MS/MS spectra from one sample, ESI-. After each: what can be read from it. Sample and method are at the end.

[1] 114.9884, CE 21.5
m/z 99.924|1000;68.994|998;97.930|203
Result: Reads as inorganic or metal-containing ion. A better scan would help confirm this. The spectrum may be mixed. tR 23.8 min.

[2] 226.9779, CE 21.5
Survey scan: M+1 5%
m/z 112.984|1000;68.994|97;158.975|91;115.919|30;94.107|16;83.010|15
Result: Reads as inorganic or metal-containing ion. A better scan would help confirm this. tR 23.7 min.

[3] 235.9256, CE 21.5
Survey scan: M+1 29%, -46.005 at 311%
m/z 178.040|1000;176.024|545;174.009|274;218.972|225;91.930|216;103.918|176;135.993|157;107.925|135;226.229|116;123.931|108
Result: Reads as inorganic or metal-containing ion. A better scan would help confirm this. tR 23.7 min.

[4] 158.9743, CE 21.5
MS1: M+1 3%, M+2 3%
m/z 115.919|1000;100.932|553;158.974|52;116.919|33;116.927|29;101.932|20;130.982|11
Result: Reads as inorganic or metal-containing ion. tR 23.9 min.

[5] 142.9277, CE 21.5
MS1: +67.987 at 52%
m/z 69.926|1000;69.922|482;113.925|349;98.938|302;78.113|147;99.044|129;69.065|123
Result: Reads as inorganic or metal-containing ion. tR 23.8 min.

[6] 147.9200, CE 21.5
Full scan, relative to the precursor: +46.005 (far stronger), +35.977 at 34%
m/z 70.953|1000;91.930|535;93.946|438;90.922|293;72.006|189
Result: Reads as inorganic or metal-containing ion. tR 23.9 min.

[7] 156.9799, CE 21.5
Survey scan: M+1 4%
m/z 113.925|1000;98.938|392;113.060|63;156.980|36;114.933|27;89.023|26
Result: Reads as inorganic or metal-containing ion. tR 23.8 min.

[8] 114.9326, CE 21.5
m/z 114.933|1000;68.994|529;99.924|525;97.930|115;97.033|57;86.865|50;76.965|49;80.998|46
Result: Reads as inorganic or metal-containing ion. A better scan would help confirm this. The spectrum may be mixed. tR 23.9 min.

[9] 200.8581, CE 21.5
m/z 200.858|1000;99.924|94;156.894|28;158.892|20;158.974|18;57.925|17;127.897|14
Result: Reads as inorganic or metal-containing ion. tR 23.9 min.

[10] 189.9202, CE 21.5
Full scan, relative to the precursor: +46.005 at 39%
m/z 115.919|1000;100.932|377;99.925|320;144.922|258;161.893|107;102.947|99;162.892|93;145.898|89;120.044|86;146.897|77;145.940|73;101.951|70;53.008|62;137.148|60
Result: Reads as inorganic or metal-containing ion. tR 23.7 min.

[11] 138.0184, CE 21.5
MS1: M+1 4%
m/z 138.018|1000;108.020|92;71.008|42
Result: Reads as inorganic or metal-containing ion. A better scan would help confirm this. tR 23.9 min.

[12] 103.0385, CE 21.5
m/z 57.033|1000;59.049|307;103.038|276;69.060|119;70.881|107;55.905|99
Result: Losses from the precursor: CO2 to 59.049, CH2O2 to 57.033. Formula: undetermined. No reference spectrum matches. tR 23.7 min.

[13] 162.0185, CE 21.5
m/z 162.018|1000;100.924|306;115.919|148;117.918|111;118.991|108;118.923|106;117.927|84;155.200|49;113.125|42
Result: Reads as inorganic or metal-containing ion. The spectrum may be mixed. tR 23.7 min.

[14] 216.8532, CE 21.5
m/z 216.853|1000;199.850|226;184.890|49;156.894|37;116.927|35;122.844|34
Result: Reads as inorganic or metal-containing ion. tR 23.8 min.

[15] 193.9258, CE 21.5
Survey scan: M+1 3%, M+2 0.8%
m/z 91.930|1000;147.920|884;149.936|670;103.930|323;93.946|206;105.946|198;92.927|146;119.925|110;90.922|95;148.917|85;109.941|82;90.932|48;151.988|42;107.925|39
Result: Reads as inorganic or metal-containing ion. tR 23.9 min.

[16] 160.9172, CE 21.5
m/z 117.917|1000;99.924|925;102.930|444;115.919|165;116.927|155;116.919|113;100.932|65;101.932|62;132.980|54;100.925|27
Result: Reads as inorganic or metal-containing ion. The spectrum may be mixed. tR 23.9 min.

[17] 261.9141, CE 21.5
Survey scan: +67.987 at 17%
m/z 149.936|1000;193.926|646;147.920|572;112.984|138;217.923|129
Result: Reads as inorganic or metal-containing ion. tR 23.8 min.

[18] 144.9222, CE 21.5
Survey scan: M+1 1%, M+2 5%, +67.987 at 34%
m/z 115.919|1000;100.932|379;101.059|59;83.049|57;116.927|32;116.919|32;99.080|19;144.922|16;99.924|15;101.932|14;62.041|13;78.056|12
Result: Reads as inorganic or metal-containing ion. tR 23.7 min.

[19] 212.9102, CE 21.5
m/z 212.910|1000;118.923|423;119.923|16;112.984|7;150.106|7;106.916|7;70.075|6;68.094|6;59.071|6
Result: Reads as inorganic or metal-containing ion. tR 23.8 min.

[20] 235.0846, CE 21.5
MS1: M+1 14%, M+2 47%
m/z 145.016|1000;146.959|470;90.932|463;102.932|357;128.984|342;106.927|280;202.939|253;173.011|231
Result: Reads as inorganic or metal-containing ion. A better scan would help confirm this. tR 23.7 min.

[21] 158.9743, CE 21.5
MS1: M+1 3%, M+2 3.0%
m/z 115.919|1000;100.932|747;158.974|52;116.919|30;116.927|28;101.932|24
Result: Reads as inorganic or metal-containing ion. tR 23.7 min.

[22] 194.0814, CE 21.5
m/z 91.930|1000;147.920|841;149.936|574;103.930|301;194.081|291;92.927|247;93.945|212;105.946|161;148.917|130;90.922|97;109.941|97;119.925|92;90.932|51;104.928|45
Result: Reads as inorganic or metal-containing ion. The spectrum may be mixed. tR 23.9 min.

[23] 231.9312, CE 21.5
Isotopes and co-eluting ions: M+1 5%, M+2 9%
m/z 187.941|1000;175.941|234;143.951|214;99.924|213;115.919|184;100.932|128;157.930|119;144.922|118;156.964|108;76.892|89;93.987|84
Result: Reads as inorganic or metal-containing ion. tR 23.8 min.

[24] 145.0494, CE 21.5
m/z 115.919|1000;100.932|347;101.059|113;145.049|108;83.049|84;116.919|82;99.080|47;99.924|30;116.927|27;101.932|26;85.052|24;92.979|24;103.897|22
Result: Reads as inorganic or metal-containing ion. The spectrum may be mixed. tR 23.8 min.

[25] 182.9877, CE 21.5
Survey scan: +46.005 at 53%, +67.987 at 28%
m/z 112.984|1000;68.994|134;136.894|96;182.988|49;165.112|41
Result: Reads as inorganic or metal-containing ion. tR 23.7 min.

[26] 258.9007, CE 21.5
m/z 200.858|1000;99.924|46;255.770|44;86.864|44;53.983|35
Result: Reads as inorganic or metal-containing ion. tR 23.8 min.

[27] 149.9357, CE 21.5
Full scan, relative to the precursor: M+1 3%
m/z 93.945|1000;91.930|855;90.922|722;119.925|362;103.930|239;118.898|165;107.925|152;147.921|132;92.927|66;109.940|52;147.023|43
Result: Reads as inorganic or metal-containing ion. tR 23.7 min.

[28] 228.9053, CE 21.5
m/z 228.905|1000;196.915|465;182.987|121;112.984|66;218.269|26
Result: Reads as inorganic or metal-containing ion. tR 23.8 min.

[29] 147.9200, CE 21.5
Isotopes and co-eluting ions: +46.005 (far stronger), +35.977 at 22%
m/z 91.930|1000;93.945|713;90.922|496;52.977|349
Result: Reads as inorganic or metal-containing ion. tR 23.7 min.

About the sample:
Organism: Solanum lycopersicum
Acquired on: Thermo Q Exactive Plus Orbitrap
Study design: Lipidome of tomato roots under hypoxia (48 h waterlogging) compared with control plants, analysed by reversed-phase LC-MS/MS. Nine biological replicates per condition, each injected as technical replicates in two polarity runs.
Material: roots
Strain: Moneymaker
Treatment: control (no waterlogging)
Method: C30 reversed phase, negative mode
Extract: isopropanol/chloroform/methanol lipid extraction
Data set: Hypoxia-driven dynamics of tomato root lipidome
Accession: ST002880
